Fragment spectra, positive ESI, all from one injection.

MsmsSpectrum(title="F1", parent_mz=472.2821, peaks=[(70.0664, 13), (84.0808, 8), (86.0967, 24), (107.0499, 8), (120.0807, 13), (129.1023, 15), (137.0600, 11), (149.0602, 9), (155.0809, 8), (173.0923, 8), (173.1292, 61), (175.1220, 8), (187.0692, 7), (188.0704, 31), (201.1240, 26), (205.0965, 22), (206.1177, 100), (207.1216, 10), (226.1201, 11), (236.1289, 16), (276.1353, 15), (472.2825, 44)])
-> Tentative composition C26H38N3O5+. A better scan would help confirm this. (p = 0.76). RT = 3.7 min.
Annotated peaks: 472.2825 C26H38N3O5+ (precursor) | 236.1289 C13H18NO3+ | 226.1201 C12H18O4+• | 206.1177 C12H16NO2+ | 205.0965 C11H13N2O2+ | 201.1240 C9H17N2O3+ | 188.0704 C11H10NO2+ | 173.1292 C8H17N2O2+ | 173.0923 C7H13N2O3+ | 155.0809 C7H11N2O2+ | 149.0602 C9H9O2+ | 137.0600 C8H9O2+ | 129.1023 C6H13N2O+ | 120.0807 C8H10N+ | 107.0499 C7H7O+ | 86.0967 C5H12N+ | 84.0808 C5H10N+
Structure candidates for C26H37N3O5 [M+H]+, most likely first: COc1cc(CCC(=O)NCCCCNCCCNC(=O)CCc2ccc(O)cc2)ccc1O (in silico) (0.12) | none of these (0.88)

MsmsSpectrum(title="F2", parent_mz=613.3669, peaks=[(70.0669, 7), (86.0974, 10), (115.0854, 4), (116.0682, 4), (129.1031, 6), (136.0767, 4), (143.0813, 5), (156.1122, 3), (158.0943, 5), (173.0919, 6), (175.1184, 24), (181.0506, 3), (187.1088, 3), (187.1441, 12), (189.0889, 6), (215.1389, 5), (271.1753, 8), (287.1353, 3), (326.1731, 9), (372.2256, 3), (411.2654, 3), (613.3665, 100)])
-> Ion C27H49N8O8+, likely [M+H]+ of C27H48N8O8; structure open. Likely class: Polypeptides. (p = 0.87). RT = 3.8 min.
Annotated peaks: 613.3665 C27H49N8O8+ (precursor) | 326.1731 C16H20N7O+ | 271.1753 C10H21N7O2+• | 215.1389 C10H19N2O3+ | 189.0889 C8H9N6+ | 187.1441 C9H19N2O2+ | 187.1088 C8H15N2O3+ | 175.1184 C6H15N4O2+ | 173.0919 C7H13N2O3+ | 143.0813 C6H11N2O2+ | 136.0767 C8H10NO+ | 129.1031 C6H13N2O+ | 86.0974 C5H12N+

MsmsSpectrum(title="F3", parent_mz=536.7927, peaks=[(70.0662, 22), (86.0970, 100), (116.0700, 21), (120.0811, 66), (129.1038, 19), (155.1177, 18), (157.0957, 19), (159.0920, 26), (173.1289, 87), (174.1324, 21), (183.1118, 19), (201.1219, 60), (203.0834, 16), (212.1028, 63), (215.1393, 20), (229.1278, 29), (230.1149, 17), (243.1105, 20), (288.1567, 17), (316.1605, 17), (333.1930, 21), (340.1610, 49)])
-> Fragments with one fitting formula: 173.1289 C8H17N2O2+, 159.0920 C10H11N2+, 155.1177 C8H15N2O+, 120.0811 C8H10N+, 116.0700 C5H10NO2+, 86.0970 C5H12N+. Commonly read as 159.0920 (tryptophan immonium), 120.0811 (phenylalanine immonium), 86.0970 (leucine or isoleucine immonium), though other structures fit. RT = 3.8 min

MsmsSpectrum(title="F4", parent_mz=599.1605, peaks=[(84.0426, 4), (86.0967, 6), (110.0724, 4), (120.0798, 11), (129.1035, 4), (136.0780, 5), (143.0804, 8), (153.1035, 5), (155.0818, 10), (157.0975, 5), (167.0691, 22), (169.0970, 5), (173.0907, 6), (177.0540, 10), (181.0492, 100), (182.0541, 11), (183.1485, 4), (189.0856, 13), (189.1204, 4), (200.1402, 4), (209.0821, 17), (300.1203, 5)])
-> Tentative formulas, best first: C21H28N8O11P+, score 0.11. Fragments with one fitting formula: 155.0818 C7H11N2O2+, 86.0967 C5H12N+. RT = 3.8 min

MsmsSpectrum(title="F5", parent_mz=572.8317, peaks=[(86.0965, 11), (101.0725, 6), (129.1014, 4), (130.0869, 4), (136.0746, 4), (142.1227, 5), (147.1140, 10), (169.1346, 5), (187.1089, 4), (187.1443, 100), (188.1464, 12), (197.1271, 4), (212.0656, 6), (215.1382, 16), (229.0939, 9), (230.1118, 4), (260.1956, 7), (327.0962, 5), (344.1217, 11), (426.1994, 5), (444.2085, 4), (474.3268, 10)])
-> Fragments with one fitting formula: 142.1227 C8H16NO+, 86.0965 C5H12N+. RT = 3.9 min

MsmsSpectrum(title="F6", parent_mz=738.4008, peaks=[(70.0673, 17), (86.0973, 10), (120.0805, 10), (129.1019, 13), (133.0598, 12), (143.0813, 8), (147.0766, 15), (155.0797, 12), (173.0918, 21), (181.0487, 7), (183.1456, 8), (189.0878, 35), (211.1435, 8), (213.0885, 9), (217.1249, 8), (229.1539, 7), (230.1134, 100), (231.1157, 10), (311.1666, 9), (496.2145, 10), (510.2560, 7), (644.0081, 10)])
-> Fragments with one fitting formula: 173.0918 C7H13N2O3+, 147.0766 C5H11N2O3+, 143.0813 C6H11N2O2+, 120.0805 C8H10N+. RT = 3.9 min

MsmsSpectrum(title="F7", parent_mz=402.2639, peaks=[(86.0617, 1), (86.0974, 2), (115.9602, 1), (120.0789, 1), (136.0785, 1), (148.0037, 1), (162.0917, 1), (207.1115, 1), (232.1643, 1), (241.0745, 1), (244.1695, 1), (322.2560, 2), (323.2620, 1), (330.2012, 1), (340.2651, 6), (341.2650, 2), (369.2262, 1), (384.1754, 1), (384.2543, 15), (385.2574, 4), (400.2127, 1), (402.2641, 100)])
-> Ion C24H36NO4+, likely [M+H]+ of C24H35NO4; structure open. A better scan would help confirm this. (p = 0.71). RT = 4.0 min.
Annotated peaks: 402.2641 C24H36NO4+ (precursor) | 384.2543 C24H34NO3+ | 340.2651 C23H34NO+ | 244.1695 C16H22NO+ | 162.0917 C10H12NO+ | 86.0974 C5H12N+
Structure candidates for C24H35NO4 [M+H]+, most likely first: Aspochalasin D, CC1=CC2C=C(C)C(C)C3C(CC(C)C)N=C(O)C23C(=O)C=CC(O)C(O)CC1 (0.05) | Aspergillin PZ, CC1=CC2C3C(CC(=O)C24C(=O)NC(CC(C)C)C4C1C)C1OC3(C)CCC1O (0.03) | Aspochalasin M, CC1=CC2C=C(C)C(C)C3C(CC(C)C)NC(=O)C23C(=O)CCC(O)C(=O)CC1 (0.03) | none of these (0.89)

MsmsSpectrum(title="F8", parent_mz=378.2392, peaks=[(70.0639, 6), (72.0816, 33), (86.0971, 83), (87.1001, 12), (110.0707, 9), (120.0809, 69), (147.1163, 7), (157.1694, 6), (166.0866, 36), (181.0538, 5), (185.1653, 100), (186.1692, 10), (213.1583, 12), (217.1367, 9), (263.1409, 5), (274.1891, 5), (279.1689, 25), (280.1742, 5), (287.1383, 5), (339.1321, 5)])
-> [M+H]+ of C20H31N3O4; a weak lead is Val-Ile-Phe, CCC(C)C(NC(=O)C(N)C(C)C)C(=O)NC(Cc1ccccc1)C(=O)O or something close to it. Likely class: Polypeptides. (p = 0.52). RT = 4.0 min.
Annotated peaks: 185.1653 C10H21N2O+ | 166.0866 C9H12NO2+ | 157.1694 C9H21N2+ | 147.1163 C11H15+ | 120.0809 C8H10N+ | 110.0707 C5H8N3+ | 86.0971 C5H12N+ | 72.0816 C4H10N+
Structure candidates for C20H31N3O4 [M+H]+, most likely first: Val-Leu-Phe, CC(C)CC(NC(=O)C(N)C(C)C)C(=O)NC(Cc1ccccc1)C(=O)O (0.19) | Val-Ile-Phe, CCC(C)C(NC(=O)C(N)C(C)C)C(=O)NC(Cc1ccccc1)C(=O)O (0.08) | none of these (0.73)

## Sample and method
Organism: Acinonyx jubatus
MS platform: maXis
Study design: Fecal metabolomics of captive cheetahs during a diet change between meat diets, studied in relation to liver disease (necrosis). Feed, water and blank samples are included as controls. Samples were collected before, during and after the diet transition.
Material: feces
Health: unhealthy
Treatment: original diet (Special Beef)
Method: C18 positive ESI maXis
Study: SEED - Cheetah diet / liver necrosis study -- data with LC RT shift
